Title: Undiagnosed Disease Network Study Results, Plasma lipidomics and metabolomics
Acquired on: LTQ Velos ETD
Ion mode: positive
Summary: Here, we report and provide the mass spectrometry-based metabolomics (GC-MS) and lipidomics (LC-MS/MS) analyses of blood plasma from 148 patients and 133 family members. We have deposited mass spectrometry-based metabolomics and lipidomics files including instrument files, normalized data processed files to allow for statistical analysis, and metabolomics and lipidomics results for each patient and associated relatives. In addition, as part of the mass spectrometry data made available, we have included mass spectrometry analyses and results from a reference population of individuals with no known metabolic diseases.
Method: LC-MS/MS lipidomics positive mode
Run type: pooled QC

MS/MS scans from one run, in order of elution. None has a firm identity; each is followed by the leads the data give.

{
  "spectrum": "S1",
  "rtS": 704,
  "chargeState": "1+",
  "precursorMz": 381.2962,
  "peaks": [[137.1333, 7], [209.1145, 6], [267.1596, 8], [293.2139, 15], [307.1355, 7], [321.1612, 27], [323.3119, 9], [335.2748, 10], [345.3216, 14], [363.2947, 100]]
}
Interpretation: Ion formula probably C21H42NaO4+. This scan alone may not settle the call. Some main peaks are unassigned, so the spectrum may be mixed.

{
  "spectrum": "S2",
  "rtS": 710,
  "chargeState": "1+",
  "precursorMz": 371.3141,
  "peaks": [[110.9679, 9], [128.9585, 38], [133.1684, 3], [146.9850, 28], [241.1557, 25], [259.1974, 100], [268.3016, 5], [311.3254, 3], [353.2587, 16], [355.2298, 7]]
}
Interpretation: Ion formula C22H43O4+; adduct and structure open. This scan alone may not settle the call. Some main peaks are unassigned, so the spectrum may be mixed.

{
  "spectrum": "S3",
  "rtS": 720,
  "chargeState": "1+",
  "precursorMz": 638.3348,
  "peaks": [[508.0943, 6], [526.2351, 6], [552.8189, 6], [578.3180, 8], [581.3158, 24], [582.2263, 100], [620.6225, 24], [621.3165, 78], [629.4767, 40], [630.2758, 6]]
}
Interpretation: Ion formula probably C33H54NO7P2+. Another ion of the same compound would help confirm this. Some main peaks are unassigned, so the spectrum may be mixed.

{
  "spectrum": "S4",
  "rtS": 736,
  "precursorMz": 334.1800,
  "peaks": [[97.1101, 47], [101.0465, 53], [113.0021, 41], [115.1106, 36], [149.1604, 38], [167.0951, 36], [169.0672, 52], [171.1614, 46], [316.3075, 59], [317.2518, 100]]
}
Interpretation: No confident formula. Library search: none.

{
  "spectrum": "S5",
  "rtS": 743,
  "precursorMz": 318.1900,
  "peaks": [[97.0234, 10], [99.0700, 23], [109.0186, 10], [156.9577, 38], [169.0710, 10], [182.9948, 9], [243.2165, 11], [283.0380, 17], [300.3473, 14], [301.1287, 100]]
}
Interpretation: Ion formula C15H28NO6+; adduct and structure open. This scan alone may not settle the call. Some main peaks are unassigned, so the spectrum may be mixed.

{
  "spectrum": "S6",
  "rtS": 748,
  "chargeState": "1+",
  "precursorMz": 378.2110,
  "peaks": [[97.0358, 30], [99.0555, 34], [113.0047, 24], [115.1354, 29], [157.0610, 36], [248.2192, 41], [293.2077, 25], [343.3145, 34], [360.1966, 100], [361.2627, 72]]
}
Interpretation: Ion formula probably C17H32NO8+. This scan alone may not settle the call. Some main peaks are unassigned, so the spectrum may be mixed.

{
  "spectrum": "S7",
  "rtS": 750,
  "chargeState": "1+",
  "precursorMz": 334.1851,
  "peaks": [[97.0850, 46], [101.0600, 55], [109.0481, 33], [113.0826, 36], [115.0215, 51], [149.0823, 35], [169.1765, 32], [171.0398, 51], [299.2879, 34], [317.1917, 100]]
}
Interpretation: Ion formula C15H28NO7+; adduct and structure open. This scan alone may not settle the call. Some main peaks are unassigned, so the spectrum may be mixed.

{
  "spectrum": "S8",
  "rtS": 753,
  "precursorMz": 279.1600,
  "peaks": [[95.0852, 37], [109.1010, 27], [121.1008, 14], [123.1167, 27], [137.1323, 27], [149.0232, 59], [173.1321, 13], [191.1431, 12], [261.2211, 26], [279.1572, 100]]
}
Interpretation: Low-mass fragments fit 173.1321 C13H17+, 137.1323 C10H17+, 123.1167 C9H15+, 121.1008 C9H13+, 109.1010 C8H13+, 95.0852 C7H11+. No confident formula. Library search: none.

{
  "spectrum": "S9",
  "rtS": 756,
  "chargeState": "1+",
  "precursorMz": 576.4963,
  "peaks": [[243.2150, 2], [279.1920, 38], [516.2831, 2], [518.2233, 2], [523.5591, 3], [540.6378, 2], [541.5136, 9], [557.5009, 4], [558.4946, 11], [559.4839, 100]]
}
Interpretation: Ion formula probably C36H66NO4+. This scan alone may not settle the call. Some main peaks are unassigned, so the spectrum may be mixed.

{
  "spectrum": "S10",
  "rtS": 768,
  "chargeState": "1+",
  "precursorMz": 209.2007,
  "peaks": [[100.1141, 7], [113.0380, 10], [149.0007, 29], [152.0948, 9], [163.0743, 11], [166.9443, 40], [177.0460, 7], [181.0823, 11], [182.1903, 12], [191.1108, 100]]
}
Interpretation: Precursor loses HCN to 182.1903. No confident formula. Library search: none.

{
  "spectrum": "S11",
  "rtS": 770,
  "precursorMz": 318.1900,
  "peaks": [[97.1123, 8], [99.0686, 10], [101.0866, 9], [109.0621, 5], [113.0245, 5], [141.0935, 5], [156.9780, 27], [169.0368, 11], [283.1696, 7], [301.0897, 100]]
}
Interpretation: Ion formula C15H28NO6+; adduct and structure open. This scan alone may not settle the call. Some main peaks are unassigned, so the spectrum may be mixed.

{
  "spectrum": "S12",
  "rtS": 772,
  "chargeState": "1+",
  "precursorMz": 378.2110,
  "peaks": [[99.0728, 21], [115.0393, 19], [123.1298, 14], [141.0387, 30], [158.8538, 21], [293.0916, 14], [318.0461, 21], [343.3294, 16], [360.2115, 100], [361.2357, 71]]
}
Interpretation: Low-mass fragments fit 115.0393 C5H7O3+. No confident formula. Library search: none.

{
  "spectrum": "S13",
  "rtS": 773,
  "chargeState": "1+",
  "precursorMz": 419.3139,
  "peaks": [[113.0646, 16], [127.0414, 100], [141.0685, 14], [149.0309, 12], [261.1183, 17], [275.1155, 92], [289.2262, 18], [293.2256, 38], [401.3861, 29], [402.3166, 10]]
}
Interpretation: Ion formula C26H43O4+; adduct and structure open. This scan alone may not settle the call. Some main peaks are unassigned, so the spectrum may be mixed.

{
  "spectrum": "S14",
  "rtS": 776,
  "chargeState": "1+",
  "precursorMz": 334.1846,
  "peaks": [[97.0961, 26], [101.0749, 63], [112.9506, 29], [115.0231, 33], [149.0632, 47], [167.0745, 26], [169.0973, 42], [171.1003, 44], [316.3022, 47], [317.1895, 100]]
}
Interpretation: Low-mass fragments fit 169.0973 C8H13N2O2+. No confident formula. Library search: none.

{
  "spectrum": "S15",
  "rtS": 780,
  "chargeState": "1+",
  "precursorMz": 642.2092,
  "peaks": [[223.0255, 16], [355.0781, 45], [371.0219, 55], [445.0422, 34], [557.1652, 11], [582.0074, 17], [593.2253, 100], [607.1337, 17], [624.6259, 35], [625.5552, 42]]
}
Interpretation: Reads as siloxane background ion. This scan alone may not settle the call. Confidence 0.93.

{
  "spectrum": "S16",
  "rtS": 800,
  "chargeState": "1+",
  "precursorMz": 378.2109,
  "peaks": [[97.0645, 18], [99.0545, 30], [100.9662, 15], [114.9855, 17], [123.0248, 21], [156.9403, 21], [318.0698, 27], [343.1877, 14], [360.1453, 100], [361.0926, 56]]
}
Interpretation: Ion formula probably C17H32NO8+. This scan alone may not settle the call. Some main peaks are unassigned, so the spectrum may be mixed.

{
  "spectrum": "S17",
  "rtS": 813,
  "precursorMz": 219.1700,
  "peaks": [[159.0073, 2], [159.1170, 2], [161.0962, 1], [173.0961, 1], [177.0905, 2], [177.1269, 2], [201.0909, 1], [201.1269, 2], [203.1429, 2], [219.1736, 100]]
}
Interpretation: No confident formula. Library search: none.

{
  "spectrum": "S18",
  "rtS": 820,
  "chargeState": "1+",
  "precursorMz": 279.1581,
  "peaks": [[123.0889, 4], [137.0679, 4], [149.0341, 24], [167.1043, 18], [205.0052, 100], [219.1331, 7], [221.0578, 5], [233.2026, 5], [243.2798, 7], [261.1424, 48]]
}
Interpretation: Ion formula C16H23O4+; adduct and structure open. This scan alone may not settle the call. Some main peaks are unassigned, so the spectrum may be mixed.

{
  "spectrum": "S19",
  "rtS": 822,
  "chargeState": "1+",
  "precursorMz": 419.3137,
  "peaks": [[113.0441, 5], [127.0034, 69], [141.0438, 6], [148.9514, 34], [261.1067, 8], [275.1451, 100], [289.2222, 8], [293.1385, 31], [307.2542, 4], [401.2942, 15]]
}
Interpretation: Ion formula C26H43O4+; adduct and structure open. This scan alone may not settle the call. Some main peaks are unassigned, so the spectrum may be mixed.

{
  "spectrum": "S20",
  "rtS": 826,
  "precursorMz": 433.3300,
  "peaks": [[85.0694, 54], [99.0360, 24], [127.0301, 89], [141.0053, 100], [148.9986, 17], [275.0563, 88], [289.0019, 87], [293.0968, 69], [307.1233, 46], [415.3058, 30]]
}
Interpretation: Ion formula probably C27H45O4+. This scan alone may not settle the call. Some main peaks are unassigned, so the spectrum may be mixed.

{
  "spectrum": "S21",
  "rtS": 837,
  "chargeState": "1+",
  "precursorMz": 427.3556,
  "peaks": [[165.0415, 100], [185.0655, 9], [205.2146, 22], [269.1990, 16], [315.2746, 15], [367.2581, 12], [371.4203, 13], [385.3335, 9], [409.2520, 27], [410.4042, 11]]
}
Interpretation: Ion formula C29H47O2+; adduct and structure open. This scan alone may not settle the call. Some main peaks are unassigned, so the spectrum may be mixed.

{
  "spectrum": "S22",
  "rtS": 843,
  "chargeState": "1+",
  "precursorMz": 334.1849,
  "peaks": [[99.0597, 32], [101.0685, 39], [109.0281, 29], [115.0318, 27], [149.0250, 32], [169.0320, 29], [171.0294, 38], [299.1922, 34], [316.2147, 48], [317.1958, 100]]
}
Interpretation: Ion formula probably C15H28NO7+. This scan alone may not settle the call. Some main peaks are unassigned, so the spectrum may be mixed.

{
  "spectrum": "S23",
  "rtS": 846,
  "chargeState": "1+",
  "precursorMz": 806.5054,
  "peaks": [[152.0068, 8, "C3H3N3NaO3+"], [219.1744, 6, "C15H23O+"], [241.1565, 6, "C15H22NaO+"], [370.1735, 28, "C18H25N3NaO4+"], [371.1767, 3], [588.3406, 20], [589.3441, 3], [806.5081, 100, "C48H69N3NaO6+ precursor"]]
}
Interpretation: [M+Na]+ of C48H69N3O6; a weak lead is CC(C)Cc1cc(Cn2c(=O)n(Cc3cc(CC(C)C)c(O)c(C(C)(C)C)c3)c(=O)n(Cc3cc(CC(C)C)c(O)c(C(C)(C)C)c3)c2=O)cc(C(C)(C)C)c1O or something close to it. Likely class: Benzene and substituted derivatives. Confidence 0.51.
Ranked candidates for C48H69N3O6 [M+Na]+: Irganox 3114, CC(C)(C)c1cc(Cn2c(=O)n(Cc3cc(C(C)(C)C)c(O)c(C(C)(C)C)c3)c(=O)n(Cc3cc(C(C)(C)C)c(O)c(C(C)(C)C)c3)c2=O)cc(C(C)(C)C)c1O 0.30 | CC(C)Cc1cc(Cn2c(=O)n(Cc3cc(CC(C)C)c(O)c(C(C)(C)C)c3)c(=O)n(Cc3cc(CC(C)C)c(O)c(C(C)(C)C)c3)c2=O)cc(C(C)(C)C)c1O 0.03 | other 0.67

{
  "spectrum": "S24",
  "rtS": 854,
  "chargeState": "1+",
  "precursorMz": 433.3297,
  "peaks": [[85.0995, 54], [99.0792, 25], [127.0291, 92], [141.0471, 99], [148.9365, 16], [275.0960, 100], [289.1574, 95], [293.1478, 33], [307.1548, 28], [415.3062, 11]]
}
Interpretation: Ion formula probably C27H45O4+. This scan alone may not settle the call. Some main peaks are unassigned, so the spectrum may be mixed.

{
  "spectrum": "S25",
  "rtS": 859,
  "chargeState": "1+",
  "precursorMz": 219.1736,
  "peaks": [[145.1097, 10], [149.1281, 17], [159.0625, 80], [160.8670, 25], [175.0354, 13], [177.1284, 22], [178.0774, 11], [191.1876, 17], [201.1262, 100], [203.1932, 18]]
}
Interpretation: Ion formula probably C15H23O+. This scan alone may not settle the call. Some main peaks are unassigned, so the spectrum may be mixed.

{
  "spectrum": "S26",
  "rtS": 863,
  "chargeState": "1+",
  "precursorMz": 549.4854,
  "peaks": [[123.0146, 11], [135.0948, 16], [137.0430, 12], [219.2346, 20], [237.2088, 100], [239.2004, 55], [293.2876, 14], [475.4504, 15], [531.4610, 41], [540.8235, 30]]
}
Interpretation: Ion formula C35H65O4+; adduct and structure open. This scan alone may not settle the call.

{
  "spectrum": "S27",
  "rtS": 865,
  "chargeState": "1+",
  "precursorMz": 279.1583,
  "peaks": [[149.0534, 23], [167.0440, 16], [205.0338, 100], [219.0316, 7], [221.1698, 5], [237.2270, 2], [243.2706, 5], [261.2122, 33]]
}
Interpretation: Ion formula C16H23O4+; adduct and structure open. This scan alone may not settle the call. Some main peaks are unassigned, so the spectrum may be mixed.

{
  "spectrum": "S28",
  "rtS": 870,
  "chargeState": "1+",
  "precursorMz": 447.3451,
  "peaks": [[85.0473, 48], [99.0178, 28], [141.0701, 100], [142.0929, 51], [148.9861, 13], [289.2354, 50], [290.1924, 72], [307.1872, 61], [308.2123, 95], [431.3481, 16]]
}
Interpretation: Ion formula probably C28H47O4+. Some main peaks are unassigned, so the spectrum may be mixed.

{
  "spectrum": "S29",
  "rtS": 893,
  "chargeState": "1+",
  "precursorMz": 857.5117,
  "peaks": [[264.9282, 3], [282.9441, 100], [575.5007, 35, "C35H68NaO4+"], [597.4874, 76, "C39H65O4+"], [601.2397, 3], [615.4775, 6, "C42H63O3+"]]
}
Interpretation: Ion formula probably C43H79NaO13P+. Likely class: Glycerophospholipids. Confidence 0.77.

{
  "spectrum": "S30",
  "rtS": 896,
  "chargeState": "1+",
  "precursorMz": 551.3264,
  "peaks": [[327.0769, 3], [383.1400, 28, "C22H24O4P+ loss of C12H24"], [439.2023, 100, "C26H32O4P+ loss of C8H16"], [495.2648, 16, "C30H40O4P+ loss of C4H8"]]
}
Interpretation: Tentatively bis(2,4-ditert-butylphenyl) phenyl phosphate, CC(C)(C)c1ccc(OP(=O)(Oc2ccccc2)Oc2ccc(C(C)(C)C)cc2C(C)(C)C)c(C(C)(C)C)c1 (C34H47O4P, [M+H]+). Likely class: Organic phosphoric acids and derivatives. Confidence 0.55.
Ranked candidates for C34H47O4P [M+H]+: bis(2,4-ditert-butylphenyl) phenyl phosphate, CC(C)(C)c1ccc(OP(=O)(Oc2ccccc2)Oc2ccc(C(C)(C)C)cc2C(C)(C)C)c(C(C)(C)C)c1 0.55 | other 0.45
